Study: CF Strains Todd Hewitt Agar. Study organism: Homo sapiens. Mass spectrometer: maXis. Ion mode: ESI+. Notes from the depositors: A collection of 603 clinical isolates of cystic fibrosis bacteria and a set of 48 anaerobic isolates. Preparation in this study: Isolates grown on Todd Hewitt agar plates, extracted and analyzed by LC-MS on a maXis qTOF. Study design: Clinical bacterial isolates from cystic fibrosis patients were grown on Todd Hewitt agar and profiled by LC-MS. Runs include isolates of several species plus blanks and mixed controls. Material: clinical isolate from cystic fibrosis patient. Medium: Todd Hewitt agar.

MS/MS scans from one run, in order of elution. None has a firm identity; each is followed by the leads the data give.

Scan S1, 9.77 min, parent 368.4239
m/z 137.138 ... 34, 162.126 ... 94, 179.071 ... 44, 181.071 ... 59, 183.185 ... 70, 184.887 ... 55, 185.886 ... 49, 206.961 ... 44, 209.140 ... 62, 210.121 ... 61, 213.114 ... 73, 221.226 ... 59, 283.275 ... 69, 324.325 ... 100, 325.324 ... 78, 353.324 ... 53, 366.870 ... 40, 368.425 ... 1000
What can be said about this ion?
Ion formula probably C25H54N+. This scan alone may not settle the call.

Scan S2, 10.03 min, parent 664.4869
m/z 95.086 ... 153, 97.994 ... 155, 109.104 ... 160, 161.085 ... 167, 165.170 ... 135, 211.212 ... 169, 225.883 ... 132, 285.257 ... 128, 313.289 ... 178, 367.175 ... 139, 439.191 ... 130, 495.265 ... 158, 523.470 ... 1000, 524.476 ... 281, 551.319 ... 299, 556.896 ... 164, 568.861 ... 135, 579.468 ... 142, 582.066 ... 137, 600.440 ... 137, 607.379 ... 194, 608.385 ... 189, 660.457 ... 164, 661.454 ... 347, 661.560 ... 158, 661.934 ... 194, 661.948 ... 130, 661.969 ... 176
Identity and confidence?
A weak lead: PE 30:0, C35H70NO8P, [M+H]+. Some main peaks are unassigned, so the spectrum may be mixed.

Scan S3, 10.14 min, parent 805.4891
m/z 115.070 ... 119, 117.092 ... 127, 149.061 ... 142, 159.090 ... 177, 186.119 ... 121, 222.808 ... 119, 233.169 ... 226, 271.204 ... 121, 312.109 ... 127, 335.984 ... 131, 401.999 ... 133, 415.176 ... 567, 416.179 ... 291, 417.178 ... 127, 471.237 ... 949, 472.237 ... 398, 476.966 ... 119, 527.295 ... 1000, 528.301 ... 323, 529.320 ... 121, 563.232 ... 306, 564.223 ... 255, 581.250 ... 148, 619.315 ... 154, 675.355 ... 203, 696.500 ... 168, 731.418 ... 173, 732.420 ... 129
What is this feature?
Low-mass fragments fit 117.092 C6H13O2+.

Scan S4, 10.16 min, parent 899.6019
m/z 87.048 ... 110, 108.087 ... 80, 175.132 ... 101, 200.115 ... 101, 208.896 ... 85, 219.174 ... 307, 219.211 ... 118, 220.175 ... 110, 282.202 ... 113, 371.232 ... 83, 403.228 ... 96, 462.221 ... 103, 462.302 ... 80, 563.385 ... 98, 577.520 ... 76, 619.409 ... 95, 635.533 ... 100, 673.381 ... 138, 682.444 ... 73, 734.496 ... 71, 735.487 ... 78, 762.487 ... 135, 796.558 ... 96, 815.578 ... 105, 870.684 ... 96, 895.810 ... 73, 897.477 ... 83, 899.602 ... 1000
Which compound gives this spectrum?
Ion formula probably C56H83O9+. This ion alone may not settle the call.

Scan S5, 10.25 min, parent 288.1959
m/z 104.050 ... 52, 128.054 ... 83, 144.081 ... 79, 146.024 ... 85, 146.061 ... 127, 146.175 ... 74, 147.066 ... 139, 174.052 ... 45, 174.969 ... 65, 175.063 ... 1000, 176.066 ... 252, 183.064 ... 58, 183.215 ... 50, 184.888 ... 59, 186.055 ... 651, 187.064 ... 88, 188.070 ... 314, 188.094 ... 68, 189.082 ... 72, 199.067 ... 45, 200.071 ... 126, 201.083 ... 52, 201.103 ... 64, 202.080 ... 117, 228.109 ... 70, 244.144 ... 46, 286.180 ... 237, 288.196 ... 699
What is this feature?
The ion is C18H26NO2+.

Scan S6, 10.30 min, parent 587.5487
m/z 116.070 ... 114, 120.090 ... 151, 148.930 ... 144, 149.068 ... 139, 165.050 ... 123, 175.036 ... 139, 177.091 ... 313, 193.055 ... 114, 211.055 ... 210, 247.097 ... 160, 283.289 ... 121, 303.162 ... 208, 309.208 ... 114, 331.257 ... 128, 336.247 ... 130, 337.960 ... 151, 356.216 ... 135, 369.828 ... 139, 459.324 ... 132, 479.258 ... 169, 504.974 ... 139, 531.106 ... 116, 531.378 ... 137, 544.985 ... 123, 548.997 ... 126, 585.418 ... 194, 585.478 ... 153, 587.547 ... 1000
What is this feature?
Ion formula probably C36H72N2NaO2+. This ion alone may not settle the call.

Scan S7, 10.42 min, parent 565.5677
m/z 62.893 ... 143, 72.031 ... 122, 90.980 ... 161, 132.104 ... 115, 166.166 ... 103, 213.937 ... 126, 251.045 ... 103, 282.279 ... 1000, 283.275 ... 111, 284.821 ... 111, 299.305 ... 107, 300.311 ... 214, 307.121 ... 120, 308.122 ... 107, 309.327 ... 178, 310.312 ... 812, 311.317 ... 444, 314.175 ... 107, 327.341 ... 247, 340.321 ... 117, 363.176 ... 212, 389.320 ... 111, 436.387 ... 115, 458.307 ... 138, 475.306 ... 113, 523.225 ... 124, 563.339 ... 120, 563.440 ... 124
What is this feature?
Ion formula probably C36H73N2O2+. This scan alone may not settle the call.

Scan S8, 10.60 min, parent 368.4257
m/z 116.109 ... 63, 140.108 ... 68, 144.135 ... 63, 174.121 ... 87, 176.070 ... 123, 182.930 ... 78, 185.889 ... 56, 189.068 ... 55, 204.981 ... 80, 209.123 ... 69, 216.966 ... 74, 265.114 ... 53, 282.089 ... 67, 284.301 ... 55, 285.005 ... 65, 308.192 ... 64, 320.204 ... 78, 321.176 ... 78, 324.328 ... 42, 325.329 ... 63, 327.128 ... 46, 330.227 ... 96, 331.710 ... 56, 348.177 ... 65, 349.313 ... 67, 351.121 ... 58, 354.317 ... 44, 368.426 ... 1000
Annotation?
Ion formula probably C25H54N+.

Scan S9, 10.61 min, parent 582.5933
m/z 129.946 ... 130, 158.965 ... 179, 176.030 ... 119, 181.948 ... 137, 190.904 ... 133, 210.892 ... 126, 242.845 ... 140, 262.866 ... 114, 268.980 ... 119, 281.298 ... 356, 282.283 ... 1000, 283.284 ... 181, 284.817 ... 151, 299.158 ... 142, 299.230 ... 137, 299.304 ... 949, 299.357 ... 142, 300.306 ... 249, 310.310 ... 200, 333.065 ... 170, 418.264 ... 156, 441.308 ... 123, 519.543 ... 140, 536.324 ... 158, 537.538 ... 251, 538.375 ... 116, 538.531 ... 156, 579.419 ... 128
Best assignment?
The ion is C36H76N3O2+. This ion alone may not settle the call. Some main peaks are unassigned, so the spectrum may be mixed.

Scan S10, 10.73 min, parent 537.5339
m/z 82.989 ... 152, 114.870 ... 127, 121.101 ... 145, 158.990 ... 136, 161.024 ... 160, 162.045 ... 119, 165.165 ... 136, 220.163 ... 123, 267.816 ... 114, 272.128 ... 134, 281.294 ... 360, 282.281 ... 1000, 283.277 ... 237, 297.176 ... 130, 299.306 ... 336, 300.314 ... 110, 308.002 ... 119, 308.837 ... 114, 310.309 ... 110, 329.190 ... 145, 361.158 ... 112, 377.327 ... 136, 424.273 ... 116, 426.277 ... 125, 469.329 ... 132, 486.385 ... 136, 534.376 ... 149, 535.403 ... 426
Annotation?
C34H69N2O2+; most likely C34H68N2O2 as [M+H]+. No structure assigned. Some main peaks are unassigned, so the spectrum may be mixed.

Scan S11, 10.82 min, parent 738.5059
m/z 120.966 ... 297, 149.134 ... 126, 164.009 ... 1000, 175.033 ... 124, 198.972 ... 118, 216.929 ... 122, 247.232 ... 132, 321.275 ... 115 C19H38NaO2+, 323.113 ... 128, 365.756 ... 126, 391.283 ... 297, 461.235 ... 128, 480.241 ... 141, 575.502 ... 513, 577.515 ... 453, 578.520 ... 130, 597.488 ... 404, 598.490 ... 137, 600.498 ... 118, 695.458 ... 128 C37H69NaO8P+ loss of C2H5N, 696.466 ... 246, 697.472 ... 258 C37H71NaO8P+ loss of C2H3N, 698.485 ... 139, 734.468 ... 235, 734.522 ... 231, 735.471 ... 310, 736.475 ... 218, 738.503 ... 404 C39H74NNaO8P+ (precursor)
What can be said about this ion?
A weak lead: PE 34:2, C39H74NO8P, [M+Na]+. This ion alone may not settle the call. Confidence 0.61.

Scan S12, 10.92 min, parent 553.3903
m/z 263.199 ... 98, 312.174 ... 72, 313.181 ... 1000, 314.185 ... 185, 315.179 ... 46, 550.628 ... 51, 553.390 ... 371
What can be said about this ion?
Ion formula probably C30H58NaO5S+. Confidence 0.71.
Possible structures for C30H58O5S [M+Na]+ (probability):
Didodecyl 3,3'-sulphinylbispropionate, CCCCCCCCCCCCOC(=O)CC[S+]([O-])CCC(=O)OCCCCCCCCCCCC (0.37)
something else (0.63)

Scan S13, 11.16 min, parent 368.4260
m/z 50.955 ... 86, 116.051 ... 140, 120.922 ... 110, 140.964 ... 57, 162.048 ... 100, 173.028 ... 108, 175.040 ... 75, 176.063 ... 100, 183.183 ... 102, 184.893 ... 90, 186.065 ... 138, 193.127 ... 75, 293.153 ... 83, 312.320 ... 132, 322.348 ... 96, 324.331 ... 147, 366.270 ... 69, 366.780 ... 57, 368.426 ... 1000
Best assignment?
Ion formula probably C25H54N+. This scan alone may not settle the call.

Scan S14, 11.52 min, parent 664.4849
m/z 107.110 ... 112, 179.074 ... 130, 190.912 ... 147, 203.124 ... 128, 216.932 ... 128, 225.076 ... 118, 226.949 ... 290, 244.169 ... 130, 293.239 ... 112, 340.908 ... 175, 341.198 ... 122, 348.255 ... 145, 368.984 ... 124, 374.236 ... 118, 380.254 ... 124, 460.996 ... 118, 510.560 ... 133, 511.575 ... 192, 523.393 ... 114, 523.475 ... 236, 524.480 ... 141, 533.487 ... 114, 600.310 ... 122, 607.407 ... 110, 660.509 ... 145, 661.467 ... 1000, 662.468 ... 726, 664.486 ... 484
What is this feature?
Ion formula probably C35H71NO8P+. The call may need more than this one scan.

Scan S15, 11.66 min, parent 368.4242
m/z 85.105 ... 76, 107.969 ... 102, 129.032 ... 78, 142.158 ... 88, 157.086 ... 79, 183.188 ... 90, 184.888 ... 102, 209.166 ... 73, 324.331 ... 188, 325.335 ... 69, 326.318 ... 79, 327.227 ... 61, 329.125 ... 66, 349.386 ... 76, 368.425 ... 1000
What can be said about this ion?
The ion is C25H54N+. This scan alone may not settle the call.
